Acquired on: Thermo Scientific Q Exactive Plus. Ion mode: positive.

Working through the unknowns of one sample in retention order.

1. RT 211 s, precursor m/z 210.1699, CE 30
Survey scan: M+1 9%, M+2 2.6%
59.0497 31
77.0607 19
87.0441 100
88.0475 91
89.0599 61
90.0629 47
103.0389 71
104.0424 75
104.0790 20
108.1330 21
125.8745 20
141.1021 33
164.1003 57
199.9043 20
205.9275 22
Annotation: Formula: undetermined. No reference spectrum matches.

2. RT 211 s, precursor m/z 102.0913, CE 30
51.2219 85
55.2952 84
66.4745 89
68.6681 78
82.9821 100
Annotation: Tentative composition C5H12NO+. This ion alone may not settle the call. Much of the strong signal is not assigned to this ion. The spectrum may be mixed.

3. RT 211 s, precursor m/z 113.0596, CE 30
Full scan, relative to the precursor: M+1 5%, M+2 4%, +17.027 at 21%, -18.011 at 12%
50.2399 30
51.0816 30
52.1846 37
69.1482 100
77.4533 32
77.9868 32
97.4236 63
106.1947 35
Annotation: Tentative composition C6H9O2+. This ion alone may not settle the call. Much of the strong signal is not assigned to this ion.

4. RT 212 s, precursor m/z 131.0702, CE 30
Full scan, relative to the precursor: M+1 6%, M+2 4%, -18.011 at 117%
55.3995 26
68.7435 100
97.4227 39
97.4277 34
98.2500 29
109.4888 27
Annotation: Tentative composition C6H11O3+. This scan alone may not settle the call. Much of the strong signal is not assigned to this ion.

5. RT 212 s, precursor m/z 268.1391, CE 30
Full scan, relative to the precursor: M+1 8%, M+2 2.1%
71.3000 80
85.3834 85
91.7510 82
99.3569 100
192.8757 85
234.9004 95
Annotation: Tentative composition C10H22NO7+. This scan alone may not settle the call. Much of the strong signal is not assigned to this ion.

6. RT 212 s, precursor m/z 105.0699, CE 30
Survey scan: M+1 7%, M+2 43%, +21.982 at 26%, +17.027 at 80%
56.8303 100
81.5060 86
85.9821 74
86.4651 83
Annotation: Ion formula C8H9+; adduct and structure open. May be an in-source fragment. Much of the strong signal is not assigned to this ion.

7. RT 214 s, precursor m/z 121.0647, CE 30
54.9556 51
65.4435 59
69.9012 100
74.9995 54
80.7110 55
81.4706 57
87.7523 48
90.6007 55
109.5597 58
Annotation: Tentative composition C8H9O+. Much of the strong signal is not assigned to this ion. The spectrum may be mixed.

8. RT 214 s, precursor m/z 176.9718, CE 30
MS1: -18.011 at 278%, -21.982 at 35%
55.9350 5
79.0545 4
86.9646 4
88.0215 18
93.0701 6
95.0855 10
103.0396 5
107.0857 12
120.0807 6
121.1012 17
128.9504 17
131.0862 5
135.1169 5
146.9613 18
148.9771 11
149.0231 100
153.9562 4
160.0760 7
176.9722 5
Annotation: Reads as inorganic or metal-containing ion. This scan alone may not settle the call. Estimated probability 0.78.

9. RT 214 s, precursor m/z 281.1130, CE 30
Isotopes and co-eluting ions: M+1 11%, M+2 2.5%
55.0548 4 C4H7+
63.0492 3
70.0292 26 C3H4NO+
72.0812 67 C4H10N+
74.0241 8 C2H4NO2+
77.0781 4
83.0860 4
86.0967 4
95.0854 4
100.0770 4
120.0806 100 C8H10N+ (C5H7NO5 lost)
136.0757 30 C8H10NO+ (C5H7NO4 lost)
165.0542 3
166.0863 35 C9H12NO2+ (C4H5NO3 lost)
182.0808 12 C9H12NO3+ (C4H5NO2 lost)
189.1024 5 C11H13N2O+ (C2H4O4 lost)
203.1120 5
235.1083 25 C12H15N2O3+ (CH2O2 lost)
235.1432 4
244.7335 4
281.1127 18 C13H17N2O5+ precursor
Annotation: Likely Asp-Phe, NC(CC(=O)O)C(=O)NC(Cc1ccccc1)C(=O)O or a close isomer (C13H16N2O5, [M+H]+). Estimated probability 0.71.
Chance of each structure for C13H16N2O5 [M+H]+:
Asp-Phe, NC(CC(=O)O)C(=O)NC(Cc1ccccc1)C(=O)O (0.71)
beta-aspartyl-phenylalanine, NC(CC(=O)NC(Cc1ccccc1)C(=O)O)C(=O)O (0.09)
other (0.20)

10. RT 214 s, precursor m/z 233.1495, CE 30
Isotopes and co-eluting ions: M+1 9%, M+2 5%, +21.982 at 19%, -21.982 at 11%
56.0501 8 C3H6N+ (C7H15NO4 lost)
57.0705 3
72.0815 3
74.0604 100 C3H8NO+ (C7H13NO3 lost)
86.0966 19 C5H12N+ (C5H9NO4 lost)
88.0212 3
101.0709 4
132.1016 28 C6H14NO2+ (C4H7NO2 lost)
175.1309 9
184.9982 3
187.1436 11 C9H19N2O2+ (CH2O2 lost)
208.8280 3
233.1503 13 C10H21N2O4+ precursor
Annotation: Likely formula C10H20N2O4 ([M+H]+, ion C10H21N2O4+). Class: Carboxylic acids and derivatives. Estimated probability 0.97.
Chance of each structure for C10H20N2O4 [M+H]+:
Threonylleucine, CC(C)CC(NC(=O)C(N)C(C)O)C(=O)O (0.30)
Thr-Ile, CCC(C)C(NC(=O)C(N)C(C)O)C(=O)O (0.10)
other (0.60)

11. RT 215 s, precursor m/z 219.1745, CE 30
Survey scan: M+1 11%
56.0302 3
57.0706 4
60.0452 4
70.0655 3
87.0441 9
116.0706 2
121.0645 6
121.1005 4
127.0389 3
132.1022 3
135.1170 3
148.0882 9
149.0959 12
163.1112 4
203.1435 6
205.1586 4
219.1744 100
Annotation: Neutral losses: C4H8 to 163.1112. By mass alone: 149.0959 C10H13O+, 135.1170 C10H15+, 121.1005 C9H13+, 121.0645 C8H9O+. Formula: undetermined. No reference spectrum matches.

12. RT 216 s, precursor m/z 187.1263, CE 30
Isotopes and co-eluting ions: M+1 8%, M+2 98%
55.0548 4
55.9350 8
59.9910 3
72.9732 1
83.0857 23 C6H11+ (C3H8N2S lost)
88.0216 100 C3H6NS+ (C6H13N lost)
90.9477 3
105.0481 3
105.9350 4
113.9638 3
118.0649 8
118.9425 1
119.9750 2
123.9450 6
128.9507 4
135.9454 2
136.9539 2
142.0684 4
144.0805 6
146.0601 31
146.9615 6
153.9549 2
159.9692 2
163.0884 1
163.9402 7
169.9784 2
181.9502 7
187.1261 43 C9H19N2S+ precursor
Annotation: [M+H]+ of C9H18N2S; a weak lead is 3-cyclohexyl-1,1-dimethylthiourea, CN(C)C(=S)NC1CCCCC1 or something close to it. Estimated probability 0.52.
Chance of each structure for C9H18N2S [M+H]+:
3-cyclohexyl-1,1-dimethylthiourea, CN(C)C(=S)NC1CCCCC1 (0.34)
other (0.66)

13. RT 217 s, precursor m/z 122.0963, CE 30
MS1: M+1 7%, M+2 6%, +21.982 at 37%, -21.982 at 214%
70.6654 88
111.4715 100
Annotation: Tentative composition C8H12N+. This scan alone may not settle the call. Much of the strong signal is not assigned to this ion.

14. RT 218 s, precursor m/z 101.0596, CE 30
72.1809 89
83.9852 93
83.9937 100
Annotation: Tentative composition C5H9O2+. This scan alone may not settle the call. Much of the strong signal is not assigned to this ion. The spectrum may be mixed.

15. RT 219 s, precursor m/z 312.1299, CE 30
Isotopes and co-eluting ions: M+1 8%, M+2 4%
56.0395 1
70.0657 1
78.0318 1
110.9650 1
180.0879 100 C7H10N5O+ (C5H8O4 lost)
181.0910 3
182.0460 1
214.8171 1
Annotation: Likely formula C12H17N5O5 ([M+H]+, ion C12H18N5O5+). Class: Purine nucleosides. Estimated probability 0.83.
Chance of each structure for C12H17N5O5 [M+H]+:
N2,N2-Dimethylguanosine, CN(C)c1nc2c(ncn2C2OC(CO)C(O)C2O)c(=O)[nH]1 (0.23)
CCNc1nc2c(=O)[nH]cnc2n1C1OC(CO)C(O)C1O (0.04)
other (0.73)
